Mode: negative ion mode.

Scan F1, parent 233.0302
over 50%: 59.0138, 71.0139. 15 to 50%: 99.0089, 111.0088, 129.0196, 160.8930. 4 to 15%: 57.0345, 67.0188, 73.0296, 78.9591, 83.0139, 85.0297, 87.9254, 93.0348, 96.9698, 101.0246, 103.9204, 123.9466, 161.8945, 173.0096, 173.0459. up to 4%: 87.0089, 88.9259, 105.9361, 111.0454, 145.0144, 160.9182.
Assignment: Ion C8H9O8-, likely [M-H]- of C8H10O8; structure open. (p = 0.84). Energy setting: 27.5.
Peak assignments: 57.0345: C3H5O-; 59.0138: C2H3O2-; 67.0188: C4H3O-; 71.0139: C3H3O2-; 73.0296: C3H5O2-; 83.0139: C4H3O2-; 85.0297: C4H5O2-; 93.0348: C6H5O-; 99.0089: C4H3O3-; 101.0246: C4H5O3-; 111.0088: C5H3O3-; 129.0196: C5H5O4-; 173.0096: C6H5O6- (C2H4O2 lost)

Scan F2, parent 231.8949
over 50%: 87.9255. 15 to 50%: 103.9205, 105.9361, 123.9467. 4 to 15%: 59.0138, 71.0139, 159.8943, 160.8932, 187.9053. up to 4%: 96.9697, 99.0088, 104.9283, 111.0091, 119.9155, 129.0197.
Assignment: Likely inorganic or metal-containing ion. (p = 0.80). Energy setting: 27.5.

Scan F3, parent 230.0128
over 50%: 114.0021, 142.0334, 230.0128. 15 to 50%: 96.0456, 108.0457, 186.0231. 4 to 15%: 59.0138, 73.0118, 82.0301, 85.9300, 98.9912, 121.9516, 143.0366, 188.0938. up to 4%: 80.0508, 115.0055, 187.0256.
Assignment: [M-H]- of C8H9NO5S; best candidate, uncertain: O=C(O)C1CSC2(C(=O)O)CCC(=O)N12. Likely class: Carboxylic acids and derivatives. (p = 0.53). Energy setting: 27.5.
Peak assignments: 59.0138: C2H3O2-; 73.0118: C3H5S-; 82.0301: C4H4NO-; 96.0456: C5H6NO-; 98.9912: C4H3OS-; 108.0457: C6H6NO-; 114.0021: C4H4NOS-; 142.0334: C6H8NOS- (C2O4 lost); 186.0231: C7H8NO3S- (CO2 lost); 230.0128: precursor
Structure candidates for C8H9NO5S [M-H]-, most likely first: O=C(O)C1CSC2(C(=O)O)CCC(=O)N12, p=53%; something else, p=47%

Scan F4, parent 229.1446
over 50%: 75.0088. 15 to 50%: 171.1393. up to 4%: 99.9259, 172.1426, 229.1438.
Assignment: [M-H]- of C12H22O4; a weak lead is 2-decanoyloxyacetic acid, CCCCCCCCCC(=O)OCC(=O)O or something close to it. (p = 0.50). Energy setting: 27.5.
Peak assignments: 75.0088: C2H3O3-; 171.1393: C10H19O2- (C2H2O2 lost); 229.1438: precursor
Structure candidates for C12H22O4 [M-H]-, most likely first: 2-decanoyloxyacetic acid, CCCCCCCCCC(=O)OCC(=O)O, p=41%; (2-hydroxyacetyl) decanoate, CCCCCCCCCC(=O)OC(=O)CO, p=8%; something else, p=51%

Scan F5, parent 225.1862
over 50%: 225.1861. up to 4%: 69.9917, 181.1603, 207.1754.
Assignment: Ion C14H25O2-, likely [M-H]- of C14H26O2; structure open. (p = 0.83). Energy setting: 27.5.
Peak assignments: 181.1603: C12H21O- (C2H4O lost); 207.1754: C14H23O- (H2O lost); 225.1861: precursor

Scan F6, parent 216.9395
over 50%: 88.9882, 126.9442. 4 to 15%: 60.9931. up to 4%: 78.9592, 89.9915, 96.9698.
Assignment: Tentative formulas, best first: C3H6O5PS2- 0.25. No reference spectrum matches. Energy setting: 27.5.

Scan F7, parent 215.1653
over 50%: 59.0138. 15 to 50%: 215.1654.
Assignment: Ion C12H23O3-, likely [M-H]- of C12H24O3; structure open. (p = 0.77). Energy setting: 27.5.
Peak assignments: 59.0138: C2H3O2-; 215.1654: precursor
Structure candidates for C12H24O3 [M-H]-, most likely first: 3-hydroxylauric acid, CCCCCCCCCC(O)CC(=O)O, p=22%; something else, p=78%

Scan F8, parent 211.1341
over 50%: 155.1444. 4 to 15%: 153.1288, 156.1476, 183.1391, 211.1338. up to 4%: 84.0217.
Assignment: Ion formula probably C12H19O3-. (p = 0.85). Energy setting: 27.5.
Peak assignments: 153.1288: C10H17O- (C2H2O2 lost); 155.1444: C10H19O- (C2O2 lost); 183.1391: C11H19O2- (CO lost); 211.1338: precursor

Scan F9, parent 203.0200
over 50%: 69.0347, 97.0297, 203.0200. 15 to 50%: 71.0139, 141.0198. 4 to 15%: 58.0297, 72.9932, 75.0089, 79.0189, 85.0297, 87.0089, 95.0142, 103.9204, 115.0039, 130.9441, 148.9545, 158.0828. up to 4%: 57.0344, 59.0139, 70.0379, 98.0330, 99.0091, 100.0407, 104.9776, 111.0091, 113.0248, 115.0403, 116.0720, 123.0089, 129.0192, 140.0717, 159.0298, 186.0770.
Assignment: [M-H]- of C7H8O7; best candidate, uncertain: Daucic acid, O=C(O)C1=CC(O)C(O)C(C(=O)O)O1. (p = 0.61). Energy setting: 27.5.
Peak assignments: 69.0347: C4H5O-; 71.0139: C3H3O2-; 72.9932: C2HO3-; 75.0089: C2H3O3-; 79.0189: C5H3O-; 85.0297: C4H5O2-; 87.0089: C3H3O3-; 95.0142: C5H3O2-; 97.0297: C5H5O2-; 115.0039: C4H3O4- (C3H4O3 lost); 129.0192: C5H5O4- (C2H2O3 lost); 141.0198: C6H5O4- (CH2O3 lost); 203.0200: precursor
Structure candidates for C7H8O7 [M-H]-, most likely first: Daucic acid, O=C(O)C1=CC(O)C(O)C(C(=O)O)O1, p=61%; O=C(O)CC(O)C1OC(=O)C(O)=C1O, p=4%; something else, p=35%

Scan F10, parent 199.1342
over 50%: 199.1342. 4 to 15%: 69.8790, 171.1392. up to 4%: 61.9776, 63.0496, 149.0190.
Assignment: Ion formula probably C11H19O3-. Energy setting: 27.5.

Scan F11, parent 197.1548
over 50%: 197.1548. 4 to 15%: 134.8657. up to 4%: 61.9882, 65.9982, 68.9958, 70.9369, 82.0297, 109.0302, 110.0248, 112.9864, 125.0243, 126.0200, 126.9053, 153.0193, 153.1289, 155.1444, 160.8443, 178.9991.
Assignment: The ion is C12H21O2-. Energy setting: 27.5.

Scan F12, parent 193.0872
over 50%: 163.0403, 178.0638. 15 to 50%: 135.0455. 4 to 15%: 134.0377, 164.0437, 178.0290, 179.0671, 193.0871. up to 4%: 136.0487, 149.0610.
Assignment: [M-H]- of C11H14O3; best candidate, uncertain: Methoxyeugenol, C=CCc1cc(OC)c(O)c(OC)c1. Likely class: Phenols. (p = 0.64). Energy setting: 27.5.
Peak assignments: 135.0455: C8H7O2- (C3H6O lost); 163.0403: C9H7O3- (C2H6 lost); 178.0638: C10H10O3-•; 193.0871: precursor
Structure candidates for C11H14O3 [M-H]-, most likely first: Methoxyeugenol, C=CCc1cc(OC)c(O)c(OC)c1, p=64%; COc1c(C(C)C)ccc(O)cc1=O, p=4%; something else, p=32%

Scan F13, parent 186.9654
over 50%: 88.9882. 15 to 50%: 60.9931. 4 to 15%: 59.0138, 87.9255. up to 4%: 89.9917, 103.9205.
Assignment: Likely inorganic or metal-containing ion. (p = 0.80). Energy setting: 27.5.

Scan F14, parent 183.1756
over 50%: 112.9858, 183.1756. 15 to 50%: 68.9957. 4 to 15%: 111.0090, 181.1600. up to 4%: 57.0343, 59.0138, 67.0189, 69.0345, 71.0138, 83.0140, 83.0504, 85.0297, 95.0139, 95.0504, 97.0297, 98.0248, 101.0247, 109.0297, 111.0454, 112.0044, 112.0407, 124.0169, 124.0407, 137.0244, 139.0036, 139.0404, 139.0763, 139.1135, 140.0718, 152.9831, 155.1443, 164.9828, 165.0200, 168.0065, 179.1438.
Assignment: No confident formula. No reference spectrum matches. Energy setting: 27.5.

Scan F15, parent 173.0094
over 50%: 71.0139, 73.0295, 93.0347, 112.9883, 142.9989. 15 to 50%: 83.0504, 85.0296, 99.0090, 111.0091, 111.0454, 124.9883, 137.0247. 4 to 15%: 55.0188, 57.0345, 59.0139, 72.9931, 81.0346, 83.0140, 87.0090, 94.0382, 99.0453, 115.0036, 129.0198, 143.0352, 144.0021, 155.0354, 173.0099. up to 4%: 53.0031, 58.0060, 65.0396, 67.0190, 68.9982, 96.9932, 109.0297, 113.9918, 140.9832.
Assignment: The ion is C6H5O6-. (p = 1.00). Energy setting: 27.5.
Peak assignments: 55.0188: C3H3O-; 57.0345: C3H5O-; 59.0139: C2H3O2-; 71.0139: C3H3O2-; 72.9931: C2HO3-; 73.0295: C3H5O2- (C3O4 lost); 83.0140: C4H3O2- (C2H2O4 lost); 85.0296: C4H5O2- (C2O4 lost); 87.0090: C3H3O3- (C3H2O3 lost); 99.0090: C4H3O3- (C2H2O3 lost); 111.0091: C5H3O3- (CH2O3 lost); 112.9883: C4HO4- (C2H4O2 lost); 115.0036: C4H3O4- (C2H2O2 lost); 129.0198: C5H5O4- (CO2 lost); 142.9989: C5H3O5- (CH2O lost); 173.0099: precursor

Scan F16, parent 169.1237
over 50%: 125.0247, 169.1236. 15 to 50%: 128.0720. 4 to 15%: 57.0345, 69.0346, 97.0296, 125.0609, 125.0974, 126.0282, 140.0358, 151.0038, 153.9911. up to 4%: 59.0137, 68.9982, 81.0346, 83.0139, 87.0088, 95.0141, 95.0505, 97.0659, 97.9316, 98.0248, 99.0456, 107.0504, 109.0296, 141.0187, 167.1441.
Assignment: The ion is C10H17O2-. Energy setting: 27.5.

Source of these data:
Source given for the study: Houttuynia cordata
Mass spectrometer: Q Exactive
Title: Reference metabolome of Houttuynia cordata, several tissues, redundant spectra removed
